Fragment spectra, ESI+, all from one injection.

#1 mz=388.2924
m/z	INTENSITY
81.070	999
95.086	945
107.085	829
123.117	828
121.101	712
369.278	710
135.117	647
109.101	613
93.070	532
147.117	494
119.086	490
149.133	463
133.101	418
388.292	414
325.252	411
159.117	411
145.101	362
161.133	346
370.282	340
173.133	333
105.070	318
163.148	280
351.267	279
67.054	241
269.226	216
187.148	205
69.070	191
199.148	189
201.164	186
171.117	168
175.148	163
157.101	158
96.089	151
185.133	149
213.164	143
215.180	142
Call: The ion is C25H39O3+. Likely class: Prenol lipids. What was isolated is the M+1 isotope of that ion. It comes off at 5.7 min.

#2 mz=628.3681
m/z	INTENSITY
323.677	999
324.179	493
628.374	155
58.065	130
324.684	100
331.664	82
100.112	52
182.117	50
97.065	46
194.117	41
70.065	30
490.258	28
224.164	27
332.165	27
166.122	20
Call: Tentative composition C31H51N5NaO7+. This ion alone may not settle the call. It comes off at 5.7 min.

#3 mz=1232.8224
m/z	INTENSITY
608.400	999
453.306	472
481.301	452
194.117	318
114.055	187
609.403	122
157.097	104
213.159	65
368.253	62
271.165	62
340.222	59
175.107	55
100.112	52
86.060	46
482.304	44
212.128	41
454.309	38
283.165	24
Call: The ion is C62H110N11O14+. This ion alone may not settle the call. It comes off at 5.7 min.
Assigned peaks: 86.060: C4H8NO+; 100.112: C6H14N+; 114.055: C5H8NO2+; 157.097: C7H13N2O2+; 175.107: C7H15N2O3+; 194.117: C11H16NO2+; 212.128: C11H18NO3+; 213.159: C11H21N2O2+; 271.165: C13H23N2O4+; 340.222: C17H30N3O4+; 368.253: C19H34N3O4+

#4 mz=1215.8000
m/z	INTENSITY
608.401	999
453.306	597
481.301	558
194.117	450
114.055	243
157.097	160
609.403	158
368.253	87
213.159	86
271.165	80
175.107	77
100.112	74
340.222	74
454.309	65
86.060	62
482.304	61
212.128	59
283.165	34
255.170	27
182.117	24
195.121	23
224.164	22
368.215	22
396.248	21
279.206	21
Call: The ion is C62H107N10O14+. Likely class: Peptidomimetics. It comes off at 5.7 min.
Assigned peaks: 86.060: C4H8NO+; 100.112: C6H14N+; 114.055: C5H8NO2+; 157.097: C7H13N2O2+; 175.107: C7H15N2O3+; 194.117: C11H16NO2+; 212.128: C11H18NO3+; 213.159: C11H21N2O2+; 271.165: C13H23N2O4+; 340.222: C17H30N3O4+; 368.253: C19H34N3O4+

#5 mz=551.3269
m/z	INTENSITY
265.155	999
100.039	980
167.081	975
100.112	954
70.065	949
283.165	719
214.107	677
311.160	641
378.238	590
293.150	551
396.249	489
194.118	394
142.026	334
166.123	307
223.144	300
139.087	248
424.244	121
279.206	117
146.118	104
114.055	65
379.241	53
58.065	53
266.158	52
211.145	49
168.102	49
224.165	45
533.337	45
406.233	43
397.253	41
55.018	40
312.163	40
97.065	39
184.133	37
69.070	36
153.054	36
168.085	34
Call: By mass alone: 167.081 C8H11N2O2+, 166.123 C10H16NO+, 146.118 C7H16NO2+, 139.087 C7H11N2O+, 114.055 C5H8NO2+, 100.112 C6H14N+, 100.039 C4H6NO2+, 70.065 C4H8N+, 58.065 C3H8N+. Commonly read as 70.065 (proline immonium), though other structures fit. It comes off at 5.8 min.

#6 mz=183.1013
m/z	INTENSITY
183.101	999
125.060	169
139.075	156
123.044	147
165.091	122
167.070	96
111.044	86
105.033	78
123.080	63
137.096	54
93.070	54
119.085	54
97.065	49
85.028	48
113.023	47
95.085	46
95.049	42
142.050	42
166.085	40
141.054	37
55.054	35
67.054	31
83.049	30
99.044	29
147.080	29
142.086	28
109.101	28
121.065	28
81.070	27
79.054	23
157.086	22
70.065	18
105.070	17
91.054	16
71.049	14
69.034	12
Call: Precursor loses H2O to 165.091, CH2O2 to 137.096, C2H4O2 to 123.080, CH2O2 + H2O to 119.085. By mass alone: 157.086 C8H13O3+, 142.086 C7H12NO2+, 141.054 C7H9O3+, 137.096 C9H13O+, 125.060 C7H9O2+, 123.080 C8H11O+, 123.044 C7H7O2+, 121.065 C8H9O+, 119.085 C9H11+, 113.023 C5H5O3+, 111.044 C6H7O2+, 109.101 C8H13+, 105.070 C8H9+, 99.044 C5H7O2+, 97.065 C6H9O+, 95.085 C7H11+, 95.049 C6H7O+, 93.070 C7H9+, 91.054 C7H7+, 85.028 C4H5O2+, 83.049 C5H7O+, 81.070 C6H9+, 79.054 C6H7+, 71.049 C4H7O+, 69.034 C4H5O+, 67.054 C5H7+, 55.054 C4H7+. It comes off at 5.8 min.

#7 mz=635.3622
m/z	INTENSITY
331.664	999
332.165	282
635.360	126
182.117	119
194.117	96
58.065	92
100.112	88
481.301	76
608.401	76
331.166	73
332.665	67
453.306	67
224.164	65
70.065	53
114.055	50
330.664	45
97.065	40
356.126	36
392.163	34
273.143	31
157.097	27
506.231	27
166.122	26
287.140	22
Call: By mass alone: 100.112 C6H14N+, 70.065 C4H8N+, 58.065 C3H8N+. It comes off at 5.8 min.

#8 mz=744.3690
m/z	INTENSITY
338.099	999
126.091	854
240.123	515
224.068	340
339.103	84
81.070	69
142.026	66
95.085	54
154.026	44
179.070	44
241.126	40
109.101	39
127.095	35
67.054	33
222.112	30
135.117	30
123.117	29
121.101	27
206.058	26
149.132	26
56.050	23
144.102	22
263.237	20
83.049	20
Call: By mass alone: 126.091 C7H12NO+, 95.085 C7H11+, 81.070 C6H9+. Formula candidates: C38H54N3O12+ (97% of fragment height). It comes off at 5.9 min.

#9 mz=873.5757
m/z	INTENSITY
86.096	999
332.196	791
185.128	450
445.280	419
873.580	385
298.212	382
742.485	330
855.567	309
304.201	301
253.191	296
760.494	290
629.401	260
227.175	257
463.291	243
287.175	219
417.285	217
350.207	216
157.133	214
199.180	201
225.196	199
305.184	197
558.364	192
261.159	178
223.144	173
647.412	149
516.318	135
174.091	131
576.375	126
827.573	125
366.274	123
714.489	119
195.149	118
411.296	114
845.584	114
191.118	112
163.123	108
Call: Precursor loses H2O to 855.567. By mass alone: 163.123 C10H15N2+, 157.133 C8H17N2O+, 86.096 C5H12N+. Commonly read as 86.096 (leucine or isoleucine immonium), though other structures fit. It comes off at 5.9 min.

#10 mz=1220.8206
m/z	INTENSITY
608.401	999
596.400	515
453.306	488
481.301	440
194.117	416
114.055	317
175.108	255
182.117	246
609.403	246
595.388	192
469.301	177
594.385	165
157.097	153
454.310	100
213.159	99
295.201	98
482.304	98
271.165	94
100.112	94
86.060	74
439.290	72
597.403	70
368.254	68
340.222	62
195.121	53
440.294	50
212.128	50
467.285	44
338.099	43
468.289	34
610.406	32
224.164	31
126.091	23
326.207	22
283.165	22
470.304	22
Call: By mass alone: 157.097 C7H13N2O2+, 114.055 C5H8NO2+, 100.112 C6H14N+, 86.060 C4H8NO+. It comes off at 5.9 min.

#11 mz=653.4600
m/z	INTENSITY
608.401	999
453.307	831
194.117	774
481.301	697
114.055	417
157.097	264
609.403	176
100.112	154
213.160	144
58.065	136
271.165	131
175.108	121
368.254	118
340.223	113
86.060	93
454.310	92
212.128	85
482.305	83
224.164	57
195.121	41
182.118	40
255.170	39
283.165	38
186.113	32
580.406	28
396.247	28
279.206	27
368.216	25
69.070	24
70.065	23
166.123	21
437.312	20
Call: Tentative composition C33H61N6O7+. It comes off at 5.9 min.
Assigned peaks: 58.065: C3H8N+; 86.060: C4H8NO+; 100.112: C6H14N+; 114.055: C5H8NO2+; 157.097: C7H13N2O2+; 175.108: C7H15N2O3+; 194.117: C11H16NO2+; 212.128: C11H18NO3+; 213.160: C11H21N2O2+; 224.164: C13H22NO2+; 271.165: C13H23N2O4+; 340.223: C17H30N3O4+; 368.254: C19H34N3O4+; 453.307: C23H41N4O5+; 481.301: C24H41N4O6+; 608.401: C31H54N5O7+

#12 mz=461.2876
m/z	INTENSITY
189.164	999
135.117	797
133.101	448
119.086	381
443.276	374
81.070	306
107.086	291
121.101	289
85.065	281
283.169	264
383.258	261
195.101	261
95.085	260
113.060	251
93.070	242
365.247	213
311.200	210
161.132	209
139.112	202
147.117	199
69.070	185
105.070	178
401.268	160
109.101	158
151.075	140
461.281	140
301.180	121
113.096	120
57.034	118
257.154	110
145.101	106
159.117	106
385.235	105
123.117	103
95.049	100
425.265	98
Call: Likely formula C27H40O6 ([M+H]+, ion C27H41O6+). It comes off at 5.9 min.
Assigned peaks: 57.034: C3H5O+; 69.070: C5H9+; 81.070: C6H9+; 85.065: C5H9O+; 93.070: C7H9+; 95.049: C6H7O+; 95.085: C7H11+; 105.070: C8H9+; 107.086: C8H11+; 109.101: C8H13+; 113.060: C6H9O2+; 113.096: C7H13O+; 119.086: C9H11+; 121.101: C9H13+; 123.117: C9H15+; 133.101: C10H13+; 135.117: C10H15+; 139.112: C9H15O+; 145.101: C11H13+; 147.117: C11H15+; 151.075: C9H11O2+; 159.117: C12H15+; 161.132: C12H17+; 189.164: C14H21+; 195.101: C11H15O3+; 257.154: C17H21O2+; 283.169: C19H23O2+; 301.180: C19H25O3+; 311.200: C21H27O2+; 365.247: C25H33O2+; 383.258: C25H35O3+; 401.268: C25H37O4+

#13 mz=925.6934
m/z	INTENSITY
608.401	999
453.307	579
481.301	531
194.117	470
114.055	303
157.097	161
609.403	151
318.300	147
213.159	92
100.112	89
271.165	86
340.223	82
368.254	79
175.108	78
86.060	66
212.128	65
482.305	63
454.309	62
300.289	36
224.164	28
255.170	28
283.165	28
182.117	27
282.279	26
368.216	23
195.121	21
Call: By mass alone: 157.097 C7H13N2O2+, 114.055 C5H8NO2+, 100.112 C6H14N+, 86.060 C4H8NO+. It comes off at 5.9 min.

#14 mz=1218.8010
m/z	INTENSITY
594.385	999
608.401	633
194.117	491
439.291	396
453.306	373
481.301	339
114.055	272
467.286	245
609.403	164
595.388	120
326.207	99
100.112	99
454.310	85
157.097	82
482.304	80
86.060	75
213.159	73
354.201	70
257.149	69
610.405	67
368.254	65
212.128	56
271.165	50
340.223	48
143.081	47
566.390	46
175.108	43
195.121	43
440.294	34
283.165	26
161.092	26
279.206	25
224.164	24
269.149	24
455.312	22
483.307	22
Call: By mass alone: 157.097 C7H13N2O2+, 114.055 C5H8NO2+, 100.112 C6H14N+, 86.060 C4H8NO+. It comes off at 5.9 min.

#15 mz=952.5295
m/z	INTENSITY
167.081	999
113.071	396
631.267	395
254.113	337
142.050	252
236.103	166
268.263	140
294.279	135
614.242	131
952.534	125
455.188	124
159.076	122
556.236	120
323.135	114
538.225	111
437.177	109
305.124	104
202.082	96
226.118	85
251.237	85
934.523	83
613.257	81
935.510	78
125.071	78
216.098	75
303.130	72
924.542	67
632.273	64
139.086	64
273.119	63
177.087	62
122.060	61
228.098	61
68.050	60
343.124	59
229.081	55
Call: By mass alone: 167.081 C8H11N2O2+, 159.076 C6H11N2O3+, 142.050 C6H8NO3+, 139.086 C7H11N2O+, 125.071 C6H9N2O+, 122.060 C7H8NO+, 113.071 C5H9N2O+, 68.050 C4H6N+. It comes off at 6.0 min.

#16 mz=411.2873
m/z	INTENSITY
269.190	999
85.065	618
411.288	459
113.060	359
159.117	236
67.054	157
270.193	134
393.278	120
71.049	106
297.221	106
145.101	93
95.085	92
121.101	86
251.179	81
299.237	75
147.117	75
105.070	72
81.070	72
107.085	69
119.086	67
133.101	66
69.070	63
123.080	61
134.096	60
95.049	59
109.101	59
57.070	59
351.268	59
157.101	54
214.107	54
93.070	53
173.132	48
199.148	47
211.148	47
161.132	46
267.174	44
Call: Precursor loses H2O to 393.278. By mass alone: 159.117 C12H15+, 157.101 C12H13+, 147.117 C11H15+, 145.101 C11H13+, 134.096 C9H12N+, 133.101 C10H13+, 123.080 C8H11O+, 121.101 C9H13+, 119.086 C9H11+, 113.060 C6H9O2+, 109.101 C8H13+, 107.085 C8H11+, 105.070 C8H9+, 95.085 C7H11+, 95.049 C6H7O+, 93.070 C7H9+, 85.065 C5H9O+, 81.070 C6H9+, 71.049 C4H7O+, 69.070 C5H9+, 67.054 C5H7+, 57.070 C4H9+. Formula candidates: C25H40NaO3+ (92% of fragment height). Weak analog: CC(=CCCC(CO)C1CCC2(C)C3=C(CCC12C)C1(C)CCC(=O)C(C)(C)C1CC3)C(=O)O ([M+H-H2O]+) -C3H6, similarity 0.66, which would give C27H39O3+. It comes off at 6.0 min.

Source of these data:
Sample origin: Alternaria
Mass spectrometer: Q Exactive
Preparation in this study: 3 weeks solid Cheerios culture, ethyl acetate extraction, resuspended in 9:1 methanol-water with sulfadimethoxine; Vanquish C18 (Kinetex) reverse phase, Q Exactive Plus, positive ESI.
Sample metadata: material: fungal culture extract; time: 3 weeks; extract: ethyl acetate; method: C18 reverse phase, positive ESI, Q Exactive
Dataset: Chemical and Genetic Fungal Diversity
Tags: LCMS, ALTERNARIA
MassIVE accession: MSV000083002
